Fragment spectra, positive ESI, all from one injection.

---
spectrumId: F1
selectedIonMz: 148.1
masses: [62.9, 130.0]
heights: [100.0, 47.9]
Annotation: Reads as inorganic or metal-containing ion. This scan alone may not settle the call. (p = 0.71). Eluted at 540 s.

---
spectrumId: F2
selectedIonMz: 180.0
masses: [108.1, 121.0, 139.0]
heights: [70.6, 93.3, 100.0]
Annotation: Reads as inorganic or metal-containing ion. This scan alone may not settle the call. (p = 0.78). Eluted at 541 s.

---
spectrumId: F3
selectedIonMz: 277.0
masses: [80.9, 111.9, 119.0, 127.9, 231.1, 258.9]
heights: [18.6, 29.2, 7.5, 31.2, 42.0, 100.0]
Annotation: Reads as inorganic or metal-containing ion. This scan alone may not settle the call. (p = 0.78). Eluted at 536 s.

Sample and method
MS platform: ABI Sciex 5600 TripleTOF
Run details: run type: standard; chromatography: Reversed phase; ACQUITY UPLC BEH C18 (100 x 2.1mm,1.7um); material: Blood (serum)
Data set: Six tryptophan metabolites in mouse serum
